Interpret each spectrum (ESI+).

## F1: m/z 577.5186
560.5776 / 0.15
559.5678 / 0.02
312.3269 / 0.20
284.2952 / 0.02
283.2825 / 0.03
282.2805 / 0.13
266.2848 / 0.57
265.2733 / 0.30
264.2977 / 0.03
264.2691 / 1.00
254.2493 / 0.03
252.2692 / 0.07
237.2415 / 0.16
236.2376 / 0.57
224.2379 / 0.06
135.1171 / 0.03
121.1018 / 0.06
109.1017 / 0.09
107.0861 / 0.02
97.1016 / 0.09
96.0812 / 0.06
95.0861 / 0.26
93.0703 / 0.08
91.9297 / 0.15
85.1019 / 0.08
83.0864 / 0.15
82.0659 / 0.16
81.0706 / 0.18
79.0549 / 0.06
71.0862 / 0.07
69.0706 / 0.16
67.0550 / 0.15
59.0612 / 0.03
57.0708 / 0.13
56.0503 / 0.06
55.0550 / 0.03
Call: Ion formula probably C37H69O4+. This scan alone may not settle the call. Much of the strong signal is not assigned to this ion. Elutes at 845 s.

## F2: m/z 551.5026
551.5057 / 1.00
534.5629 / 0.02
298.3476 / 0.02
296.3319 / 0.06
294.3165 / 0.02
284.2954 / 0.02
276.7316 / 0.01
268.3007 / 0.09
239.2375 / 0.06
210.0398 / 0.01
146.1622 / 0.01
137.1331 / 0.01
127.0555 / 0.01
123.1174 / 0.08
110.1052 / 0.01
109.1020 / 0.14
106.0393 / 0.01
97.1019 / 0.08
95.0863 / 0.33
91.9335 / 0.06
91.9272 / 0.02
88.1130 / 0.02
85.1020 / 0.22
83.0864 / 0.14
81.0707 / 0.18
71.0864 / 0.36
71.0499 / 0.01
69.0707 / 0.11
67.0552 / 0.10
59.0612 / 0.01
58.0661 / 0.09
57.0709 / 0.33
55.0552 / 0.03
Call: Ion formula probably C35H67O4+. Elutes at 842 s.
Annotated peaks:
- 551.5057: C35H67O4+ precursor
- 239.2375: C16H31O+
- 123.1174: C9H15+
- 109.1020: C8H13+
- 97.1019: C7H13+
- 95.0863: C7H11+
- 85.1020: C6H13+
- 83.0864: C6H11+
- 81.0707: C6H9+
- 71.0864: C5H11+
- 69.0707: C5H9+
- 67.0552: C5H7+
- 57.0709: C4H9+
- 55.0552: C4H7+

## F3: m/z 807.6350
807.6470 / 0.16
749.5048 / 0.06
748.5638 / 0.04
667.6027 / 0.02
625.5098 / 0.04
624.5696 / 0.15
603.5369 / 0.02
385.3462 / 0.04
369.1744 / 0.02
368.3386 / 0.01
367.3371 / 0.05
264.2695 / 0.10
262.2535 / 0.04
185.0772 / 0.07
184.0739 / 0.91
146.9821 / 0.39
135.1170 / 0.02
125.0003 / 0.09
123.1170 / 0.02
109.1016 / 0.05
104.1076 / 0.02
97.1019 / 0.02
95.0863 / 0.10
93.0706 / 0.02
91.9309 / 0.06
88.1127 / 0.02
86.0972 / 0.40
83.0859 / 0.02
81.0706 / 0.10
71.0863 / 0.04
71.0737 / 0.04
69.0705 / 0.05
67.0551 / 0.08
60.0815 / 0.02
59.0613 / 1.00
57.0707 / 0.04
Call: Ion formula probably C45H89N2NaO6P+. Confidence 0.76. Elutes at 837 s.
Annotated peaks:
- 807.6470: C45H89N2NaO6P+ precursor
- 748.5638: C42H80NNaO6P+ loss of C3H9N
- 109.1016: C8H13+
- 95.0863: C7H11+
- 86.0972: C5H12N+
- 81.0706: C6H9+
- 71.0863: C5H11+
- 69.0705: C5H9+
- 67.0551: C5H7+
- 59.0613: C2H7N2+

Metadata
Sample origin: Homo sapiens
MS platform: Q-Exactive
Preparation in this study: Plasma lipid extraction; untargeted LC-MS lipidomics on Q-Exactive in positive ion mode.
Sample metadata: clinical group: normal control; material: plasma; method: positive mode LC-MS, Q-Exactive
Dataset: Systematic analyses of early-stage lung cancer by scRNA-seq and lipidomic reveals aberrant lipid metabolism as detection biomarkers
